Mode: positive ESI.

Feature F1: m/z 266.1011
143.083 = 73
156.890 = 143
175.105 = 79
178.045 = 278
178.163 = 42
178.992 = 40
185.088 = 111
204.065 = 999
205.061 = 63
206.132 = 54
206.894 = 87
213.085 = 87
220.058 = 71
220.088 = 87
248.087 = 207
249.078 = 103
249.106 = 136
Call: Tentatively Meyeroguilline A, O=C(O)CCCCN1Cc2c(O)cc(O)cc2C1=O (C13H15NO5, [M+H]+). This scan alone may not settle the call. Estimated probability 0.61. Retention 163 s.
Chance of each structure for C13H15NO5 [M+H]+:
- Meyeroguilline A, O=C(O)CCCCN1Cc2c(O)cc(O)cc2C1=O 61%
- something else 39%

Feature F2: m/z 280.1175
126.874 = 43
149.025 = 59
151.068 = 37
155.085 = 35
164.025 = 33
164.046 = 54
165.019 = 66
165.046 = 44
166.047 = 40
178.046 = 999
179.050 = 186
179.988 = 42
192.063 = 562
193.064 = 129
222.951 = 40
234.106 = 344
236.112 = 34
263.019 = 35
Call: The ion is C14H18NO5+. This scan alone may not settle the call. Much of the strong signal is not assigned to this ion. Retention 215 s.

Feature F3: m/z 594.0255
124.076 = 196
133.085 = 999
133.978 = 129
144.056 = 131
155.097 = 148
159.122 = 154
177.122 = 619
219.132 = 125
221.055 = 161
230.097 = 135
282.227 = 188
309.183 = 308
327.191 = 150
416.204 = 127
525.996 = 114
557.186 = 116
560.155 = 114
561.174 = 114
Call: Fragments with one fitting formula: 159.122 C6H15N4O+, 124.076 C7H10NO+. Retention 250 s.

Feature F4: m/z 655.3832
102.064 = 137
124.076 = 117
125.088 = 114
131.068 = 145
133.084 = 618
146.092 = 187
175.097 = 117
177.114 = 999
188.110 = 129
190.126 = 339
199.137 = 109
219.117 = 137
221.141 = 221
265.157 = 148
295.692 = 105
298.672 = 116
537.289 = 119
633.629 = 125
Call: Fragments with one fitting formula: 124.076 C7H10NO+. Retention 266 s.

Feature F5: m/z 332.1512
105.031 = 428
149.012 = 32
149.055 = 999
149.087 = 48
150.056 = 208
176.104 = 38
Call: Best ion formula, uncertain: C18H22NO5+. This ion alone may not settle the call. Much of the strong signal is not assigned to this ion. Retention 339 s.

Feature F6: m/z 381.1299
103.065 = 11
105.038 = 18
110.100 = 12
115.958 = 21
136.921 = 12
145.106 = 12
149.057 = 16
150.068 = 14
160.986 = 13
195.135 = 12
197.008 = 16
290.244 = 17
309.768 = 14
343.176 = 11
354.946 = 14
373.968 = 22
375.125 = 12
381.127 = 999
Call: Best ion formula, uncertain: C20H22NaO6+. Retention 339 s.

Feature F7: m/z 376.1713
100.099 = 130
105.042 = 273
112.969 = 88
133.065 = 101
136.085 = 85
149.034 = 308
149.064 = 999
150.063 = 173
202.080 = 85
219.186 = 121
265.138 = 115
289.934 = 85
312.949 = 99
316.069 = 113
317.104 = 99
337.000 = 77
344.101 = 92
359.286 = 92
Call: Best ion formula, uncertain: C20H26NO6+. This scan alone may not settle the call. Much of the strong signal is not assigned to this ion. Retention 341 s.

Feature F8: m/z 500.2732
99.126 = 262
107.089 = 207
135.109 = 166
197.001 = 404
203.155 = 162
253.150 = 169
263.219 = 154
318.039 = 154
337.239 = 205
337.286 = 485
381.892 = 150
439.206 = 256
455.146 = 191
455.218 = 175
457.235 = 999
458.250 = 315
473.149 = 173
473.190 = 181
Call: Tentatively the lipid LPE 18:2 (C23H44NO7P, [M+Na]+). This scan alone may not settle the call. Estimated probability 0.69. Retention 349 s.

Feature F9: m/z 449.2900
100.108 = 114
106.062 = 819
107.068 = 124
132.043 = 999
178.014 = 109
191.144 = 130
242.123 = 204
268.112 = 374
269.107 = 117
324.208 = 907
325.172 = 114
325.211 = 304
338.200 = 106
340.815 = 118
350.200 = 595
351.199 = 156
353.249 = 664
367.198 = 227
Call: [M+H]+ of C27H36N4O2, probably O=C(Nc1ccc(Cc2ccc(NC(=O)NC3CCCCC3)cc2)cc1)NC1CCCCC1. Estimated probability 0.72. Retention 350 s.
Chance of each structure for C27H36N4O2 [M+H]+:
- O=C(Nc1ccc(Cc2ccc(NC(=O)NC3CCCCC3)cc2)cc1)NC1CCCCC1 72%
- something else 28%

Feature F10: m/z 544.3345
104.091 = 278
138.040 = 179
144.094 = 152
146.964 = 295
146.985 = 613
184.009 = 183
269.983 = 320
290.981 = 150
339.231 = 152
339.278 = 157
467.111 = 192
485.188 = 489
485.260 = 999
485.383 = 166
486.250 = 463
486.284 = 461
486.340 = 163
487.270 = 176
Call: Neutral losses: C3H9N to 485.260. Best ion formula, uncertain: C26H52NNaO7P+. This scan alone may not settle the call. Retention 370 s.

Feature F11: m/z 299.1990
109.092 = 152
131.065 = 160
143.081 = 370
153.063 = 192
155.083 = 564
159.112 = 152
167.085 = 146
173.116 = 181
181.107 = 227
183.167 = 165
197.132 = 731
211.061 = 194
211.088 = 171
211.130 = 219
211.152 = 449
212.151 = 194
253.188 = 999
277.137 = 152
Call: The ion is C20H27O2+. This scan alone may not settle the call. Much of the strong signal is not assigned to this ion. Retention 397 s.

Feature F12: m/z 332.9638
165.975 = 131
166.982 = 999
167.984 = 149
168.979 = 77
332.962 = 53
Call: Likely inorganic or metal-containing ion. Estimated probability 0.80. Retention 405 s.

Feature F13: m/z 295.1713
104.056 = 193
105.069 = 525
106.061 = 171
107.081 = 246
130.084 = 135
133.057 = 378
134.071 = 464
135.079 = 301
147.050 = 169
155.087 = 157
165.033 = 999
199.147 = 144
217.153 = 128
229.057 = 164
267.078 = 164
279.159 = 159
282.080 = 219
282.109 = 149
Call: Best ion formula, uncertain: C17H27O2S+. This scan alone may not settle the call. Much of the strong signal is not assigned to this ion. Retention 409 s.

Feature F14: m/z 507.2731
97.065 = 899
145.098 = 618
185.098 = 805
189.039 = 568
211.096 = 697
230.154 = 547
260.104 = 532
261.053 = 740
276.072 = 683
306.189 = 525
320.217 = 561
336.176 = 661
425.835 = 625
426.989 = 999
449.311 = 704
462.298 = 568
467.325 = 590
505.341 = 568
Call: Best ion formula, uncertain: C29H40NaO6+. This ion alone may not settle the call. Retention 424 s.

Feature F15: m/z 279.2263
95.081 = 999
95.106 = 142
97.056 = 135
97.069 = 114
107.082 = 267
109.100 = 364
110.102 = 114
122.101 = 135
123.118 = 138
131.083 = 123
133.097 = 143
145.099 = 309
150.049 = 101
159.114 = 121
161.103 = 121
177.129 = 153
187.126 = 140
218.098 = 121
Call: Unassigned. Retention 425 s.

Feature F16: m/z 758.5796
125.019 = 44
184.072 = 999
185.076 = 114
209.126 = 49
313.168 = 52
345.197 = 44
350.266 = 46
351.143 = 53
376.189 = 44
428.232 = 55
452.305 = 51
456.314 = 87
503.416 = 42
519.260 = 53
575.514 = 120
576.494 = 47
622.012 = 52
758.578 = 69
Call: Tentatively the lipid SM 36:4;O3 (C41H77N2O7P, [M+NH4]+). Estimated probability 0.58. Retention 431 s.

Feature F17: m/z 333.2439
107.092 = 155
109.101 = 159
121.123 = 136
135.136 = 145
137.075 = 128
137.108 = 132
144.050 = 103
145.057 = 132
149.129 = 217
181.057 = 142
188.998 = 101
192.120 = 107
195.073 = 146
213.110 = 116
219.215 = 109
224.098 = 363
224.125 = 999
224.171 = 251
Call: Fragments with one fitting formula: 109.101 C8H13+. Retention 442 s.

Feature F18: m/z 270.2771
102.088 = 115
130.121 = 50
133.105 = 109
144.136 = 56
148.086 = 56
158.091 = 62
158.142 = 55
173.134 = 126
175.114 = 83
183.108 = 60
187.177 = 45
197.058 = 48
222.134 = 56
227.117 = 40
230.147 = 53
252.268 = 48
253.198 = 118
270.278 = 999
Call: Best ion formula, uncertain: C17H36NO+. This scan alone may not settle the call. Retention 445 s.

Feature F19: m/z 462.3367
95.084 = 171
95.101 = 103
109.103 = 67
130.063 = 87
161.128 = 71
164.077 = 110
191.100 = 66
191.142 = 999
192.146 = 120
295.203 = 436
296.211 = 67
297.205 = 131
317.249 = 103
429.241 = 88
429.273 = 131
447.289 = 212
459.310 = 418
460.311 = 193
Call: Ion C31H44NO2+, likely [M+NH4]+ of C31H40O2; structure open. This scan alone may not settle the call. Estimated probability 0.73. Retention 448 s.

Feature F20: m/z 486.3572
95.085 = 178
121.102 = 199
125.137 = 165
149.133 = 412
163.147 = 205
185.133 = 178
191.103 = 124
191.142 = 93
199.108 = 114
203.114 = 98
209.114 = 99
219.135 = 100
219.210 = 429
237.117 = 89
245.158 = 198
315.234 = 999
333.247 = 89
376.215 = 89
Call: Fragments with one fitting formula: 149.133 C11H17+, 121.102 C9H13+, 95.085 C7H11+. Retention 468 s.

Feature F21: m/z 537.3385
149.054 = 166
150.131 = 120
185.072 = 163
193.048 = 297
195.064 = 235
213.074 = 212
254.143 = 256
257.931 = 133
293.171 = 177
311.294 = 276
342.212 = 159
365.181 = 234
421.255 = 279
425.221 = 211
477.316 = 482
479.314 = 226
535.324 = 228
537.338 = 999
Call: Neutral losses: C2H4O2 to 477.316. Retention 481 s.

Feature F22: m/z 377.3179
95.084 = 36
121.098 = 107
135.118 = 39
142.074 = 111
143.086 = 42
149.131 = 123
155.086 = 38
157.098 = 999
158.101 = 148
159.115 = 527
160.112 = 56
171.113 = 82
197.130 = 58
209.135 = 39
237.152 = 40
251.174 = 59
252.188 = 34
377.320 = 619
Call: The ion is C28H41+. This scan alone may not settle the call. Much of the strong signal is not assigned to this ion. Retention 485 s.

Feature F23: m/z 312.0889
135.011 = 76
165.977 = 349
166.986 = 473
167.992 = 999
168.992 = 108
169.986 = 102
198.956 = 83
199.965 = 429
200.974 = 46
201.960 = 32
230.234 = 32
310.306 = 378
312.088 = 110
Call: Ion C15H22NS3+, likely [M+H]+ of C15H21NS3; structure open. Retention 489 s.

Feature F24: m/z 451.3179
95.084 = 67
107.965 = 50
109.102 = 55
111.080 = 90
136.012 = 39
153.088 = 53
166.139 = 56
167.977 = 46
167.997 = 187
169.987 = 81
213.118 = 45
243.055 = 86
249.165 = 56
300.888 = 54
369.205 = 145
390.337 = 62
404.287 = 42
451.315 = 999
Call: The ion is C28H44NaO3+. This ion alone may not settle the call. Retention 491 s.

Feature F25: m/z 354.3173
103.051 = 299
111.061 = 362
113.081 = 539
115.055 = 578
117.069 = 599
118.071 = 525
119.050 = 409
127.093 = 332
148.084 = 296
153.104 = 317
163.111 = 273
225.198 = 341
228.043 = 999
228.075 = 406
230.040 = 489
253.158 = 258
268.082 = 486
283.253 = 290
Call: Fragments with one fitting formula: 115.055 C9H7+, 113.081 C4H9N4+. Retention 493 s.

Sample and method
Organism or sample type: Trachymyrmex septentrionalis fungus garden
Mass spectrometer: maXis
Sample: extract: DCM:MeOH 2:1; material: fungus garden; method: C18 UHPLC, maXis Q-TOF ESI
Study: 20180213 NSF FGA metadata MassIVE
MassIVE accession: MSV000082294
